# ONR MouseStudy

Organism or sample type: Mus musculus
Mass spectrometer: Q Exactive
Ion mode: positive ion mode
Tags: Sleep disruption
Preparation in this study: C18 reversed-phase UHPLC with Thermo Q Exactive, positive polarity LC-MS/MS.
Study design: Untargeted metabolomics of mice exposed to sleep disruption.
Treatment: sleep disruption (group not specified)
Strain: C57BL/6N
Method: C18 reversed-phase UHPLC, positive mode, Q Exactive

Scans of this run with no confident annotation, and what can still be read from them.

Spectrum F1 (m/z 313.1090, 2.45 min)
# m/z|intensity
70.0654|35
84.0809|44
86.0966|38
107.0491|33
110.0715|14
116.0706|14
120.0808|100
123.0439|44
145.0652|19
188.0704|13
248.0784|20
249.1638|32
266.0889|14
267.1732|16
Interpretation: By mass alone: 120.0808 C8H10N+, 86.0966 C5H12N+, 84.0809 C5H10N+, 70.0654 C4H8N+. Commonly read as 120.0808 (phenylalanine immonium), 86.0966 (leucine or isoleucine immonium), 84.0809 (lysine or pipecolate immonium), though other structures fit.

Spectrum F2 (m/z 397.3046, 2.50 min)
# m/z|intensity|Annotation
70.0655|38|C4H8N+
72.0811|100|C4H10N+
84.0810|35|C5H10N+
86.0965|31|C5H12N+
89.1074|63|C4H13N2+
93.0700|13|C7H9+
110.0712|15|
116.0707|24|C5H10NO2+
130.0865|16|C6H12NO2+
317.1742|13|
361.2006|18|
379.2958|37|C22H39N2O3+ (loss of H2O)
380.2978|14|
397.3066|44|C22H41N2O4+ (precursor)
Interpretation: Likely formula C22H40N2O4 ([M+H]+, ion C22H41N2O4+). Confidence 0.84.

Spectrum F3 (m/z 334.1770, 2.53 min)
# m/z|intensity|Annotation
81.0701|8|C6H9+
84.0809|15|C5H10N+
95.0856|8|C7H11+
107.0492|11|C7H7O+
107.0854|8|C8H11+
149.0599|26|C9H9O2+
223.1690|18|C14H23O2+
235.1693|17|C15H23O2+ (loss of C2HN3O2)
253.1794|9|
274.1546|52|C15H20N3O2+ (loss of C2H4O2)
275.1587|9|
316.1652|66|C17H22N3O3+ (loss of H2O)
317.1700|14|
334.1749|100|C17H24N3O4+ (precursor)
Interpretation: Likely formula C17H23N3O4 ([M+H]+, ion C17H24N3O4+). Confidence 0.77.

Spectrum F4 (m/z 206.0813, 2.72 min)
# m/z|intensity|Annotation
145.0649|14|C10H9O+ (loss of CH3NO2)
146.0601|100|C9H8NO+ (loss of C2H4O2)
147.0634|11|
174.0551|13|C10H8NO2+ (loss of CH4O)
Interpretation: Likely formula C11H11NO3 ([M+H]+, ion C11H12NO3+). This scan alone may not settle the call. Confidence 0.91.
Chance of each structure for C11H11NO3 [M+H]+: Methyl oxindole-3-acetate, COC(=O)CC1C(=O)Nc2ccccc21 (36%) | other (64%)

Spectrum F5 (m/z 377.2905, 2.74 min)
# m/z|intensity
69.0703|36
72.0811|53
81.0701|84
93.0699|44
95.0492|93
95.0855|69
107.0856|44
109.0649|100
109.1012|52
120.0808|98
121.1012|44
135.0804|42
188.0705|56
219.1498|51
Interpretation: By mass alone: 120.0808 C8H10N+, 109.1012 C8H13+, 107.0856 C8H11+, 95.0855 C7H11+, 93.0699 C7H9+, 81.0701 C6H9+, 72.0811 C4H10N+, 69.0703 C5H9+. Commonly read as 120.0808 (phenylalanine immonium), though other structures fit. Formula candidates: C21H37N4O2+, score 0.18.

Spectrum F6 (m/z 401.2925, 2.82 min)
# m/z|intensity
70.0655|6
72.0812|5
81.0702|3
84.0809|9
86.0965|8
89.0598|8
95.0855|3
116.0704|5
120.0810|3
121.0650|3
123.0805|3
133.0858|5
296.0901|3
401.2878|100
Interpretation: By mass alone: 120.0810 C8H10N+, 116.0704 C5H10NO2+, 95.0855 C7H11+, 89.0598 C4H9O2+, 86.0965 C5H12N+, 84.0809 C5H10N+, 81.0702 C6H9+, 72.0812 C4H10N+, 70.0655 C4H8N+. Commonly read as 120.0810 (phenylalanine immonium), 89.0598 (polyethylene glycol unit), 86.0965 (leucine or isoleucine immonium), though other structures fit.

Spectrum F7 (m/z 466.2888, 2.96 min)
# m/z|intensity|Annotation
70.0655|8|C4H8N+
81.0700|7|C6H9+
84.0809|12|C5H10N+
86.0964|10|C5H12N+
89.0599|8|
95.0605|7|C5H7N2+
95.0856|7|C7H11+
107.0855|7|C8H11+
110.0713|64|C5H8N3+
156.0769|55|C6H10N3O2+
402.2749|6|C23H36N3O3+ (loss of CH2O2 + H2O)
420.2865|7|C23H38N3O4+ (loss of CH2O2)
448.2811|12|C24H38N3O5+ (loss of H2O)
466.2913|100|C24H40N3O6+ (precursor)
Interpretation: Best ion formula, uncertain: C24H40N3O6+. This scan alone may not settle the call. Confidence 0.70.

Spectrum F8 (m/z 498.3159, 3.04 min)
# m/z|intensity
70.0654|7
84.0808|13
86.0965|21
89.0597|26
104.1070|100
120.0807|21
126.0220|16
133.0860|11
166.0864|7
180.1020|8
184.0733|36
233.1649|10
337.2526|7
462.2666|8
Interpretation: By mass alone: 120.0807 C8H10N+, 104.1070 C5H14NO+, 89.0597 C4H9O2+, 86.0965 C5H12N+, 84.0808 C5H10N+, 70.0654 C4H8N+. Commonly read as 120.0807 (phenylalanine immonium), 104.1070 (choline), 89.0597 (polyethylene glycol unit), though other structures fit.

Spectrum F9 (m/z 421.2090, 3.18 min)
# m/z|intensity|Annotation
74.0715|5|
81.0700|7|C6H9+
84.0809|7|C5H10N+
89.0597|5|
93.0700|5|C7H9+
95.0855|6|C7H11+
107.0855|5|C8H11+
109.1013|7|C8H13+
111.0804|5|C7H11O+
121.1010|6|
123.1169|5|C9H15+
295.1435|27|
296.1468|9|
421.2105|100|C23H30N2NaO4+ (precursor)
Interpretation: Likely formula C23H30N2O4 ([M+Na]+, ion C23H30N2NaO4+). Another ion of the same compound would help confirm this. Confidence 0.82.

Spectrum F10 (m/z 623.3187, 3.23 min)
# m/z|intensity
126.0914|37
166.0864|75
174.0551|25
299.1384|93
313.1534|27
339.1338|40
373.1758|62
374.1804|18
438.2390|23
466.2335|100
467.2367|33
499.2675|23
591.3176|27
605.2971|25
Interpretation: No annotation.

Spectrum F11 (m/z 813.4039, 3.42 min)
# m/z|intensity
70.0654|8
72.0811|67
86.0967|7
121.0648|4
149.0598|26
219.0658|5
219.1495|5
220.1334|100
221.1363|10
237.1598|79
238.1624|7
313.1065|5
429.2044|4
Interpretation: By mass alone: 86.0967 C5H12N+, 72.0811 C4H10N+, 70.0654 C4H8N+.

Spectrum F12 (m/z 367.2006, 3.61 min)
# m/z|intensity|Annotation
72.0811|13|C4H10N+
103.0543|6|C8H7+
115.0867|5|C5H11N2O+
131.0492|100|C9H7O+
132.0525|10|
159.1171|4|
202.1225|17|C13H16NO+
219.1497|15|C13H19N2O+
220.1331|12|C13H18NO2+
237.1601|11|C13H21N2O2+
263.1393|5|C14H19N2O3+
287.1996|6|
349.1996|4|
367.2048|18|C22H27N2O3+ (precursor)
Interpretation: Likely formula C22H26N2O3 ([M+H]+, ion C22H27N2O3+). Confidence 0.85.
Chance of each structure for C22H26N2O3 [M+H]+: O=C(C=Cc1ccccc1)NCCCCNC(=O)CCc1ccc(O)cc1 (in silico) (13%) | O=C(C=Cc1ccccc1)NCCCCNC(=O)C(O)Cc1ccccc1 (in silico) (5%) | other (82%)

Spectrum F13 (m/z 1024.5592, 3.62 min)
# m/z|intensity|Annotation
70.0655|19|C4H8N+
353.2496|20|
355.2632|100|C24H35O2+
356.2661|32|
371.2582|45|C24H35O3+
373.2738|80|C24H37O3+
374.2760|27|
385.3098|15|
413.2667|44|
414.2696|17|
424.3056|38|
436.3417|25|
437.3448|15|
504.2610|14|
Interpretation: Best ion formula, uncertain: C47H78N9O16+. Another ion of the same compound would help confirm this. Confidence 0.54.

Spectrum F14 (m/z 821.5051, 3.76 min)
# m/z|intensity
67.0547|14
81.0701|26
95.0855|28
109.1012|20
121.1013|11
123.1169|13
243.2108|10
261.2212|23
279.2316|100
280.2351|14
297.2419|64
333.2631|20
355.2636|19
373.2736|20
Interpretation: By mass alone: 123.1169 C9H15+, 109.1012 C8H13+, 95.0855 C7H11+, 81.0701 C6H9+, 67.0547 C5H7+.

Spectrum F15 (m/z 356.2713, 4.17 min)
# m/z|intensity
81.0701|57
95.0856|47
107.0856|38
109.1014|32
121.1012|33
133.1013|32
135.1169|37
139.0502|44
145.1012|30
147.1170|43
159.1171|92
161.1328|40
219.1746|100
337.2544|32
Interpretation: By mass alone: 161.1328 C12H17+, 159.1171 C12H15+, 147.1170 C11H15+, 145.1012 C11H13+, 139.0502 C6H7N2O2+, 135.1169 C10H15+, 109.1014 C8H13+, 107.0856 C8H11+, 95.0856 C7H11+, 81.0701 C6H9+.
